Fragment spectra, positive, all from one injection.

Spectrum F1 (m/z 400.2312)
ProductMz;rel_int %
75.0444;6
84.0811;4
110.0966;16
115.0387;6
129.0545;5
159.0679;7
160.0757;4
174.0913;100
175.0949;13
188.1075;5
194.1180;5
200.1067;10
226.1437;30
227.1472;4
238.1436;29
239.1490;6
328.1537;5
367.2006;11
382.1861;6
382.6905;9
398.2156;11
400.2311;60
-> Likely Mitragynine, CCC1CN2CCc3c([nH]c4cccc(OC)c34)C2CC1C(=COC)C(=O)OC (C23H30N2O4, [M+H]+). The selected precursor is its M+1 isotope peak. tR 25.7 min.

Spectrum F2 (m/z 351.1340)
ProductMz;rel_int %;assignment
105.0729;1;
133.1039;2;
171.1198;2;
230.1395;3;
249.1016;5;C16H13N2O+ (loss of C4H6O3)
250.1060;1;
263.1233;1;
276.0874;1;
277.0966;5;C17H13N2O2+ (loss of C3H6O2)
277.1329;15;C18H17N2O+ (loss of C2H2O3)
278.1018;2;
278.1359;3;
293.0944;1;
293.1278;3;C18H17N2O2+ (loss of C2H2O2)
303.0756;1;C18H11N2O3+ (loss of C2H8O)
305.1294;6;C19H17N2O2+ (loss of CH2O2)
306.1311;1;
308.1138;1;
319.1429;3;
321.0844;1;
333.1221;17;C20H17N2O3+ (loss of H2O)
334.1257;4;
335.1371;2;
349.1531;1;
351.1329;100;C20H19N2O4+ precursor
-> Likely formula C20H18N2O4 ([M+H]+, ion C20H19N2O4+). tR 25.8 min.

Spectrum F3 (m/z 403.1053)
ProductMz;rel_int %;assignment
69.0703;13;C5H9+
75.0443;4;C3H7O2+
83.0492;5;C5H7O+
101.0598;8;C5H9O2+
111.0443;18;C6H7O2+
129.0546;8;C6H9O3+
155.0701;28;C8H11O3+
173.0807;87;C8H13O4+
174.0915;5;C11H12NO+
175.0955;4;
214.1101;4;
259.1541;7;
379.1649;13;
387.2016;92;
388.2034;16;
398.1783;4;
401.2319;11;
403.1057;100;C21H20KN2O4+ precursor
-> Likely formula C21H20N2O4 ([M+K]+, ion C21H20KN2O4+). This ion alone may not settle the call. tR 25.8 min.

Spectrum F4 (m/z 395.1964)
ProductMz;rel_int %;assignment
75.0445;2;C3H7O2+
123.0813;2;C8H11O+
174.0914;13;C11H12NO+
199.0857;4;C12H11N2O+ (loss of C11H16O3)
200.1074;2;C13H14NO+ (loss of C10H13NO3)
212.0943;3;C13H12N2O+•
224.1285;3;C12H18NO3+ (loss of C11H9NO)
227.1176;11;C14H15N2O+ (loss of C9H12O3)
236.1285;3;C13H18NO3+ (loss of C10H9NO)
237.1023;2;C15H13N2O+ (loss of C8H14O3)
251.1190;5;C16H15N2O+ (loss of C7H12O3)
255.1487;2;C16H19N2O+ (loss of C7H8O3)
279.1129;2;C17H15N2O2+ (loss of C6H12O2)
279.1495;5;C18H19N2O+ (loss of C5H8O3)
281.1645;10;C18H21N2O+ (loss of C5H6O3)
331.1445;2;C21H19N2O2+ (loss of C2H8O2)
335.1378;2;C20H19N2O3+ (loss of C3H8O)
349.1552;4;C21H21N2O3+ (loss of C2H6O)
363.1298;5;
364.1396;7;
367.1658;3;C21H23N2O4+ (loss of C2H4)
376.2595;9;
377.2631;4;
379.1656;2;C22H23N2O4+ (loss of CH4)
380.1715;9;C22H24N2O4+•
381.1799;16;C22H25N2O4+ (loss of CH2)
393.1818;5;
395.1971;100;C23H27N2O4+ precursor
-> Likely formula C23H26N2O4 ([M+H]+, ion C23H27N2O4+). tR 25.9 min.

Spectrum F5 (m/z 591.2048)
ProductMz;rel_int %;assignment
155.0706;10;C8H11O3+
162.0762;2;
163.0390;7;C9H7O3+
207.0651;36;C11H11O4+
208.0690;4;
213.0728;6;C8H14NaO5+
217.1059;2;
375.1056;17;
375.1498;3;C13H27O12+
376.1073;4;
401.1214;10;
402.1252;2;
411.1633;13;
412.1653;3;
591.2037;100;C27H36NaO13+ precursor
-> Likely formula C27H36O13 ([M+Na]+, ion C27H36NaO13+). tR 25.9 min.

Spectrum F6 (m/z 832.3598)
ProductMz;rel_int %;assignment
83.0492;11;C5H7O+
101.0595;4;C5H9O2+
111.0441;24;C6H7O2+
127.0755;7;C7H11O2+
129.0546;8;C6H9O3+
149.0234;15;C8H5O3+
155.0701;100;C8H11O3+
156.0735;9;
173.0806;73;C8H13O4+
174.0843;8;
193.0494;51;C10H9O4+
194.0525;8;
217.1071;23;C10H17O5+
237.0753;18;C12H13O5+
261.1335;7;C12H21O6+
281.1015;7;C14H17O6+
345.1537;11;C16H25O8+
365.1233;9;C18H21O8+
388.4143;4;
389.1768;14;C25H25O4+
409.1485;21;C20H25O9+
453.1746;11;C22H29O10+
581.2239;15;C28H37O13+
625.2462;5;C30H41O14+
669.2730;5;C32H45O15+ (loss of C6H13NO4)
797.3246;19;C38H53O18+ (loss of H2O + NH3)
798.3230;10;C37H52NO18+ (loss of CH6O)
-> Tentative composition C38H58NO19+. tR 25.8 min.

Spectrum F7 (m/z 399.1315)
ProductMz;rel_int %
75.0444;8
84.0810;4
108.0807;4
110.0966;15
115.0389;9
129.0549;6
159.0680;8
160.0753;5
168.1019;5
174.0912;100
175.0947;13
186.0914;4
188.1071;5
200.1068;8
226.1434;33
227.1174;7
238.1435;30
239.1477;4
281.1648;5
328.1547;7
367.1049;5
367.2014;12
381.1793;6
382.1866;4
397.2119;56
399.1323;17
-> Fragments with one fitting formula: 129.0549 C6H9O3+, 115.0389 C5H7O3+, 110.0966 C7H12N+, 75.0444 C3H7O2+. Formula: undetermined. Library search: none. tR 26.0 min.

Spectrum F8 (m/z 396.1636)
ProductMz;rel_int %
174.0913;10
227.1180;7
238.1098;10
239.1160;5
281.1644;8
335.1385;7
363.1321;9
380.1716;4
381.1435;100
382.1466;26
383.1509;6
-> Likely formula C22H22N2O5 ([M+H]+, ion C22H23N2O5+). The selected precursor is its M+1 isotope peak. tR 26.0 min.

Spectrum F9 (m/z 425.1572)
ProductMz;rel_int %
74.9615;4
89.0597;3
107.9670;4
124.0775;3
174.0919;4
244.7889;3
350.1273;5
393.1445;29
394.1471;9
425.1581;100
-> Tentative composition C19H30KO8+. This ion alone may not settle the call. tR 25.7 min.

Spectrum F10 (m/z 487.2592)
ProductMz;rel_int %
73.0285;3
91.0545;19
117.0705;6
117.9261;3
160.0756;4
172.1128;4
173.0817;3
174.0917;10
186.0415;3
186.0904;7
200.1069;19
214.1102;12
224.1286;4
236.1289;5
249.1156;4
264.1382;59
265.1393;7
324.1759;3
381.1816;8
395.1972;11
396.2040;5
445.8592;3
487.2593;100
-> Fragments with one fitting formula: 172.1128 C12H14N+, 117.0705 C9H9+, 91.0545 C7H7+. Often a marker: 91.0545 (benzyl or tropylium); isomers are possible. Tentative formulas, best first: C30H35N2O4+ (score 0.24, explains 92%). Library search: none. tR 25.7 min.

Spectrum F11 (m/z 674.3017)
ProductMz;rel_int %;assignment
55.0546;9;C4H7+
83.0494;13;C5H7O+
111.0440;36;C6H7O2+
115.0754;12;C6H11O2+
129.0547;9;C6H9O3+
143.0700;8;C7H11O3+
149.0234;20;C8H5O3+
155.0701;99;C8H11O3+
156.0735;11;
163.0390;10;C9H7O3+
173.0807;8;C8H13O4+
187.0965;100;C9H15O4+
188.0993;14;
193.0493;66;C10H9O4+
207.0652;13;C11H11O4+
217.1074;18;C10H17O5+
237.0757;18;C12H13O5+
261.1342;8;C12H21O6+
281.1019;36;C14H17O6+
282.1049;9;
409.1492;40;C20H25O9+
410.1517;12;
423.1654;39;C21H27O9+
453.1738;39;C22H29O10+
454.1737;8;C21H28NO10+
497.2020;11;C24H33O11+ (loss of C7H15NO4)
625.2455;15;
639.2620;7;C31H43O14+ (loss of H2O + NH3)
-> Tentative composition C31H48NO15+. tR 25.9 min.

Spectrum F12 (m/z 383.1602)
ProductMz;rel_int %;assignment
144.0804;11;C10H10N+
163.0388;12;C9H7O3+
199.0867;4;C12H11N2O+ (loss of C9H12O4)
207.0651;100;C11H11O4+ (loss of C10H12N2O)
208.0683;6;
281.1282;33;C17H17N2O2+ (loss of C4H6O3)
282.1311;7;
289.0972;17;C18H13N2O2+ (loss of C3H10O3)
290.1023;8;
305.1283;26;C19H17N2O2+ (loss of C2H6O3)
306.1316;7;
333.1233;21;C20H17N2O3+ (loss of CH6O2)
334.1279;5;
349.1547;7;
351.1334;34;C20H19N2O4+ (loss of CH4O)
352.1361;8;
365.1494;23;C21H21N2O4+ (loss of H2O)
366.1548;7;
381.1808;4;
383.1591;15;C21H23N2O5+ precursor
-> Likely formula C21H22N2O5 ([M+H]+, ion C21H23N2O5+). tR 25.7 min.

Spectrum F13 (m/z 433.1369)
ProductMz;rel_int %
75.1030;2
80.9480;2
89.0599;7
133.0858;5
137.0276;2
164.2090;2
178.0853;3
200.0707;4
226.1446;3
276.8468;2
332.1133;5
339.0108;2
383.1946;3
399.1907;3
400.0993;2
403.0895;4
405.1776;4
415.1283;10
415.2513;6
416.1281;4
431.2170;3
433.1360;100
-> Tentative composition C22H22N2NaO6+. This ion alone may not settle the call. tR 25.9 min.

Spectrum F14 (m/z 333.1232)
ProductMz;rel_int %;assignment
249.1021;42;C16H13N2O+ (loss of C4H4O2)
250.1064;7;
276.0901;6;
277.0977;29;C17H13N2O2+ (loss of C3H4O)
277.1334;100;C18H17N2O+ (loss of C2O2)
278.1014;7;
278.1366;19;
303.0752;5;C18H11N2O3+ (loss of C2H6)
305.1284;22;C19H17N2O2+ (loss of CO)
306.1311;7;
321.0859;11;
333.1226;48;C20H17N2O3+ precursor
-> Likely formula C20H16N2O3 ([M+H]+, ion C20H17N2O3+). tR 25.9 min.

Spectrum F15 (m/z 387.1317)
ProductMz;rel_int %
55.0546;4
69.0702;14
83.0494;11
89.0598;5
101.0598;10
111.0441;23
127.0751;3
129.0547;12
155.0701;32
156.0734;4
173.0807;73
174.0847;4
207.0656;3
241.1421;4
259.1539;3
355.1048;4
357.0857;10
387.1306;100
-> Fragments with one fitting formula: 89.0598 C4H9O2+, 83.0494 C5H7O+, 69.0702 C5H9+, 55.0546 C4H7+. Formula: undetermined. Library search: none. tR 25.8 min.

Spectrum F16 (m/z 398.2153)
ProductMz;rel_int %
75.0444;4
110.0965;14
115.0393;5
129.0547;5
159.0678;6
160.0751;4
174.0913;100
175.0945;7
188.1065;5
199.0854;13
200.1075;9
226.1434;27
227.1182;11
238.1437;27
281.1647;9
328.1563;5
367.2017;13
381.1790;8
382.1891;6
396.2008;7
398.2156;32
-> Likely formula C23H28N2O4 ([M+H]+, ion C23H29N2O4+). The selected precursor is its M+1 isotope peak. tR 25.8 min.

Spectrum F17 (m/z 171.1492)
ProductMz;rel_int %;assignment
55.0546;4;C4H7+ (loss of C5H12N2O)
72.0447;47;C3H6NO+ (loss of C6H13N)
83.0858;12;C6H11+ (loss of C3H8N2O)
89.0711;69;C3H9N2O+ (loss of C6H10)
171.1490;100;C9H19N2O+ precursor
-> Likely formula C9H18N2O ([M+H]+, ion C9H19N2O+). tR 26.0 min.
Candidates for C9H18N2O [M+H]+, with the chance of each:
- 0.14 3-Cyclohexyl-1,1-dimethylurea, CN(C)C(=O)NC1CCCCC1
- 0.86 not listed

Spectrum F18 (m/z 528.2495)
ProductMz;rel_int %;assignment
174.0912;6;C11H12NO+
232.8383;4;
279.1459;6;
305.1641;72;C20H21N2O+
306.1677;15;
317.1248;4;
319.1432;5;C20H19N2O2+
321.1590;17;C20H21N2O2+
322.1633;6;
332.1380;19;C20H18N3O2+ (loss of C11H16O3)
333.1588;12;C21H21N2O2+ (loss of C10H13NO3)
335.1752;14;C21H23N2O2+ (loss of C10H11NO3)
336.1780;7;
346.1563;7;C21H20N3O2+ (loss of C10H14O3)
360.1706;25;C22H22N3O2+ (loss of C9H12O3)
361.1756;15;C19H25N2O5+ (loss of C12H9N)
378.1827;5;
424.2401;4;
434.2202;4;
436.1960;6;
452.2330;88;C29H30N3O2+ (loss of C2H4O3)
453.2366;36;
496.2217;25;C30H30N3O4+ (loss of CH4O)
497.2260;11;
503.1945;4;
528.2493;100;C31H34N3O5+ precursor
-> Likely formula C31H33N3O5 ([M+H]+, ion C31H34N3O5+). tR 25.9 min.

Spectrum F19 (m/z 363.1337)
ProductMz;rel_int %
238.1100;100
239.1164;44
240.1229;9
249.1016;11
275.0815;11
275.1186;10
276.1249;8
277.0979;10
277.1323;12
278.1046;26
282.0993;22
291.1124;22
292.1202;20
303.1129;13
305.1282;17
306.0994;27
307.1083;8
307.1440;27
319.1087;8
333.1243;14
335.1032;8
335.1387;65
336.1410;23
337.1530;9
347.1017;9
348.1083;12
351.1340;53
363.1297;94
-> Mass differences fit CO to 335.1387, CH2O to 333.1243, C2H4O2 to 303.1129, C3H2O3 to 277.1323. Tentative formulas, best first: C21H19N2O4+ (score 0.55, explains 92%). Top candidate: [M+H]+ of C21H18N2O4. If C21H19N2O4+: fragment formulas: 347.1017 C20H15N2O4+, 335.1387 C20H19N2O3+, 335.1032 C19H15N2O4+, 333.1243 C20H17N2O3+, 319.1087 C19H15N2O3+, 307.1440 C19H19N2O2+, 307.1083 C18H15N2O3+, 305.1282 C19H17N2O2+, 303.1129 C19H15N2O2+, 291.1124 C18H15N2O2+, 277.1323 C18H17N2O+, 277.0979 C17H13N2O2+, 275.1186 C18H15N2O+, 275.0815 C17H11N2O2+, 249.1016 C16H13N2O+. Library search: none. tR 26.0 min.

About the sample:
Species: Mitragyna speciosa
Mass spectrometer: Q Exactive Plus
Method: positive mode, Q Exactive Plus
Strain: red vein
Material: leaf
Study: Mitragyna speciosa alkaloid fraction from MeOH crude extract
